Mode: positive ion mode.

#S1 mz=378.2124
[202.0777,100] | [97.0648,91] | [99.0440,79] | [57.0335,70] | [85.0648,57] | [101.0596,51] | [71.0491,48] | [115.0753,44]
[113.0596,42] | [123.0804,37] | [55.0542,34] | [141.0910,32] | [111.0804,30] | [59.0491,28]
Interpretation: Likely formula C17H28O8 ([M+NH4]+, ion C17H32NO8+). Confidence 0.86. Retention time: 9.0 min.
Peaks:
55.0542 C4H7+
57.0335 C3H5O+
59.0491 C3H7O+
71.0491 C4H7O+
85.0648 C5H9O+
97.0648 C6H9O+
99.0440 C5H7O2+
101.0596 C5H9O2+
111.0804 C7H11O+
113.0596 C6H9O2+
115.0753 C6H11O2+
141.0910 C8H13O2+
Chance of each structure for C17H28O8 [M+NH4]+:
C(OCC(COCC1CO1)(COCC1CO1)COCC1CO1)C1CO1 (0.12)
other (0.88)

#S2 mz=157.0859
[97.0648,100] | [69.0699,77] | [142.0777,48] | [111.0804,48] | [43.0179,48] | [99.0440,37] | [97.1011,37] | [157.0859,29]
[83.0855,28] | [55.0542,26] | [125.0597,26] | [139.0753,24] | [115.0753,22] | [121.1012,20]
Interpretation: Likely formula C8H12O3 ([M+H]+, ion C8H13O3+). Confidence 0.73. Retention time: 9.3 min.
Peaks:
43.0179 C2H3O+
55.0542 C4H7+
69.0699 C5H9+ (C3H4O3 lost)
83.0855 C6H11+ (C2H2O3 lost)
97.0648 C6H9O+ (C2H4O2 lost)
99.0440 C5H7O2+ (C3H6O lost)
111.0804 C7H11O+ (CH2O2 lost)
115.0753 C6H11O2+ (C2H2O lost)
125.0597 C7H9O2+ (CH4O lost)
139.0753 C8H11O2+ (H2O lost)
157.0859 C8H13O3+ precursor

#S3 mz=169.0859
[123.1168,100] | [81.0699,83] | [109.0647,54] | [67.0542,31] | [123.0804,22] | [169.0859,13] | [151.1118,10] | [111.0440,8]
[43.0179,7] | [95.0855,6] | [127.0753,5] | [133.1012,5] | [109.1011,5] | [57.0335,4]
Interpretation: Likely formula C9H12O3 ([M+H]+, ion C9H13O3+). Confidence 0.75. Retention time: 8.3 min.
Peaks:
43.0179 C2H3O+
67.0542 C5H7+
81.0699 C6H9+ (C3H4O3 lost)
95.0855 C7H11+ (C2H2O3 lost)
109.0647 C7H9O+ (C2H4O2 lost)
111.0440 C6H7O2+ (C3H6O lost)
127.0753 C7H11O2+ (C2H2O lost)
169.0859 C9H13O3+ precursor

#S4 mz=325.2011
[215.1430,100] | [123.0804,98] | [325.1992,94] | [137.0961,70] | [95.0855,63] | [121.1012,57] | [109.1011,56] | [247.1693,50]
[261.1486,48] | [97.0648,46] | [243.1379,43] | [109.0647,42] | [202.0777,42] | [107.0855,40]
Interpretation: Ion formula probably C18H29O5+. Confidence 0.90. Retention time: 8.8 min.
Peaks:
95.0855 C7H11+
97.0648 C6H9O+
107.0855 C8H11+
109.0647 C7H9O+
109.1011 C8H13+
137.0961 C9H13O+
215.1430 C15H19O+
243.1379 C16H19O2+ (C2H10O3 lost)
247.1693 C16H23O2+ (C2H6O3 lost)
261.1486 C16H21O3+ (C2H8O2 lost)
325.1992 C18H29O5+ precursor
Chance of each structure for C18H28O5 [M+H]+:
Hymeglusin, CC(=CC(=O)O)C=C(C)CC(C)CCCCC1OC(=O)C1CO (0.10)
other (0.90)

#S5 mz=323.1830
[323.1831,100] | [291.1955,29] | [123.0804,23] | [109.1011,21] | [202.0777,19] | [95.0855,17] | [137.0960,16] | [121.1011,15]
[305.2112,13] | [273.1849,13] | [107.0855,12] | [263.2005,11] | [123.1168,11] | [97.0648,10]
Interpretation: Likely formula C16H28O5 ([M+Na]+, ion C16H28NaO5+). This ion alone may not settle the call. Confidence 0.90. Retention time: 9.1 min.
Peaks:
95.0855 C7H11+
97.0648 C6H9O+
107.0855 C8H11+
109.1011 C8H13+
123.1168 C9H15+
137.0960 C9H13O+
323.1831 C16H28NaO5+ precursor

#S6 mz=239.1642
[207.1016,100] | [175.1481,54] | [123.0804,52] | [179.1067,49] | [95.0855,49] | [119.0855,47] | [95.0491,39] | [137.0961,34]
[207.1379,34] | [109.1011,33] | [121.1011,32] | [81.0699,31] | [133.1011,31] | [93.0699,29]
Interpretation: Ion formula C14H23O3+; adduct and structure open. Confidence 1.00. Retention time: 8.0 min.
Peaks:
81.0699 C6H9+
93.0699 C7H9+
95.0491 C6H7O+
95.0855 C7H11+
109.1011 C8H13+
119.0855 C9H11+
133.1011 C10H13+
137.0961 C9H13O+
175.1481 C13H19+ (CH2O2 + H2O lost)
179.1067 C11H15O2+ (C3H8O lost)
207.1379 C13H19O2+ (CH4O lost)

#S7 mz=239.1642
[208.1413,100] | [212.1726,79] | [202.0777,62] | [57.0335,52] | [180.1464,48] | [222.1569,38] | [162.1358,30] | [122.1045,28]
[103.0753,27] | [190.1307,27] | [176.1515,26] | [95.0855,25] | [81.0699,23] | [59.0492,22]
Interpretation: Ion formula C14H23O3+; adduct and structure open. This scan alone may not settle the call. Some main peaks are unassigned, so the spectrum may be mixed. Retention time: 8.8 min.

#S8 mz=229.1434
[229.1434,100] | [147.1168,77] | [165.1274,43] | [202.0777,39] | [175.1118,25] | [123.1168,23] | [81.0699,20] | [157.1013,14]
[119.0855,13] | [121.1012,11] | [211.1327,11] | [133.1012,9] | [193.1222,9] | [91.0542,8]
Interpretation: Probably FA 12:2;O2, C12H20O4, as [M+H]+. Confidence 0.75. Retention time: 8.3 min.
Peaks:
81.0699 C6H9+
91.0542 C7H7+
119.0855 C9H11+
123.1168 C9H15+
133.1012 C10H13+ (C2H8O4 lost)
147.1168 C11H15+ (CH6O4 lost)
157.1013 C12H13+ (H8O4 lost)
165.1274 C11H17O+ (CH2O2 + H2O lost)
175.1118 C12H15O+ (3 H2O lost)
193.1222 C12H17O2+ (2 H2O lost)
211.1327 C12H19O3+ (H2O lost)
229.1434 C12H21O4+ precursor

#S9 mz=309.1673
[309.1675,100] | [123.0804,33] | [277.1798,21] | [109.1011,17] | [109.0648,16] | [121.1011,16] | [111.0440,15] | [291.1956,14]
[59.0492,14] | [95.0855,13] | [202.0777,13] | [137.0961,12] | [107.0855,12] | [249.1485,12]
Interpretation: Likely formula C15H26O5 ([M+Na]+, ion C15H26NaO5+). Confidence 0.70. Retention time: 8.9 min.
Peaks:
59.0492 C3H7O+
95.0855 C7H11+
107.0855 C8H11+
109.0648 C7H9O+
109.1011 C8H13+
111.0440 C6H7O2+
137.0961 C9H13O+
249.1485 C15H21O3+ (H5NaO2 lost)
309.1675 C15H26NaO5+ precursor

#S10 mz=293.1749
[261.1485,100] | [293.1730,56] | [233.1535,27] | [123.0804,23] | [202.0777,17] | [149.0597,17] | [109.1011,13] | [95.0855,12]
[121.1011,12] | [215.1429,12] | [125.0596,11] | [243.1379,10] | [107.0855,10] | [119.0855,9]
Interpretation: Ion formula C17H25O4+; adduct and structure open. This scan alone may not settle the call. Confidence 0.97. Retention time: 8.9 min.
Peaks:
95.0855 C7H11+
107.0855 C8H11+
109.1011 C8H13+
119.0855 C9H11+
125.0596 C7H9O2+
149.0597 C9H9O2+
215.1429 C15H19O+ (C2H6O3 lost)
233.1535 C15H21O2+ (C2H4O2 lost)
243.1379 C16H19O2+ (CH6O2 lost)
261.1485 C16H21O3+ (CH4O lost)
293.1730 C17H25O4+ precursor

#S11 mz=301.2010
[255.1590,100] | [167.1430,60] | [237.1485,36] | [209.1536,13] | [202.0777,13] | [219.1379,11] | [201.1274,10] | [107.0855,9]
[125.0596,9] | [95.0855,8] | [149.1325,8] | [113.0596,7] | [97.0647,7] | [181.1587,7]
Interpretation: Likely formula C16H28O5 ([M+H]+, ion C16H29O5+). Confidence 0.88. Retention time: 9.3 min.
Peaks:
95.0855 C7H11+
97.0647 C6H9O+
107.0855 C8H11+
113.0596 C6H9O2+
125.0596 C7H9O2+
149.1325 C11H17+
167.1430 C11H19O+
181.1587 C12H21O+
201.1274 C14H17O+
209.1536 C13H21O2+ (C3H8O3 lost)
219.1379 C14H19O2+ (C2H10O3 lost)
237.1485 C14H21O3+ (C2H8O2 lost)
255.1590 C14H23O4+ (C2H6O lost)

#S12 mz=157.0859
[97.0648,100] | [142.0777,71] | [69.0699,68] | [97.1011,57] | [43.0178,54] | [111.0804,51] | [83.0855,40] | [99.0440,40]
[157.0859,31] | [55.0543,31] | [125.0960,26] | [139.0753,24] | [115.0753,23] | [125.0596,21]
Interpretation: Likely formula C8H12O3 ([M+H]+, ion C8H13O3+). Confidence 0.72. Retention time: 9.2 min.
Peaks:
43.0178 C2H3O+
55.0543 C4H7+
69.0699 C5H9+ (C3H4O3 lost)
83.0855 C6H11+ (C2H2O3 lost)
97.0648 C6H9O+ (C2H4O2 lost)
99.0440 C5H7O2+ (C3H6O lost)
111.0804 C7H11O+ (CH2O2 lost)
115.0753 C6H11O2+ (C2H2O lost)
125.0596 C7H9O2+ (CH4O lost)
139.0753 C8H11O2+ (H2O lost)
157.0859 C8H13O3+ precursor

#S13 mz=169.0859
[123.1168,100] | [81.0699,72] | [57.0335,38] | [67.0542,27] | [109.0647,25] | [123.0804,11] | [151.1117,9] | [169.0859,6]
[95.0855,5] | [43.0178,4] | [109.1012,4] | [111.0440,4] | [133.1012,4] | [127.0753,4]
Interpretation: Likely formula C9H12O3 ([M+H]+, ion C9H13O3+). Confidence 0.74. Retention time: 8.1 min.
Peaks:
43.0178 C2H3O+
57.0335 C3H5O+
67.0542 C5H7+
81.0699 C6H9+ (C3H4O3 lost)
95.0855 C7H11+ (C2H2O3 lost)
109.0647 C7H9O+ (C2H4O2 lost)
111.0440 C6H7O2+ (C3H6O lost)
169.0859 C9H13O3+ precursor

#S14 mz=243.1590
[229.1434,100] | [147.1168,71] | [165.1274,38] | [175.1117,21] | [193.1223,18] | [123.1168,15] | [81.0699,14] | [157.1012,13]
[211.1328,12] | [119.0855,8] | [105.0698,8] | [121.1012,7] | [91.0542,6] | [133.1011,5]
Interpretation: Tentatively the lipid FA 12:2;O2 methyl ester (C13H22O4, [M+H]+). Confidence 0.55. Retention time: 8.3 min.
Peaks:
81.0699 C6H9+
91.0542 C7H7+
105.0698 C8H9+
119.0855 C9H11+
123.1168 C9H15+
133.1011 C10H13+
147.1168 C11H15+ (C2H8O4 lost)
157.1012 C12H13+ (CH10O4 lost)
165.1274 C11H17O+ (C2H6O3 lost)
175.1117 C12H15O+ (CH8O3 lost)
193.1223 C12H17O2+ (CH6O2 lost)
211.1328 C12H19O3+ (CH4O lost)
229.1434 C12H21O4+ (CH2 lost)

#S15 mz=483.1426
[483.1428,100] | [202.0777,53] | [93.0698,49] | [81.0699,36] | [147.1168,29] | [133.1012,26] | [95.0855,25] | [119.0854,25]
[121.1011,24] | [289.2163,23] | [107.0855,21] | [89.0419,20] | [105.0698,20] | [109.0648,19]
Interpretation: Fragments with one fitting formula: 147.1168 C11H15+, 133.1012 C10H13+, 119.0854 C9H11+, 109.0648 C7H9O+, 107.0855 C8H11+, 105.0698 C8H9+, 95.0855 C7H11+, 93.0698 C7H9+, 81.0699 C6H9+. Formula candidates: C21H27N2O9S+ (91% of fragment height). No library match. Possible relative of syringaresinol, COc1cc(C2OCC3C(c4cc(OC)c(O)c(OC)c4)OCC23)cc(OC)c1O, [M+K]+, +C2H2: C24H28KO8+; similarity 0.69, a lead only. Retention time: 8.1 min.

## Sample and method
MS platform: Orbitrap Exploris 120
Preparation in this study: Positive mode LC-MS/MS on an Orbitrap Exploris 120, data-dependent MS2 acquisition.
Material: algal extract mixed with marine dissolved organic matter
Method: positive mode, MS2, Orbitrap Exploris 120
Study: DOM Interlab LCMS Study - Lab 19
Keywords: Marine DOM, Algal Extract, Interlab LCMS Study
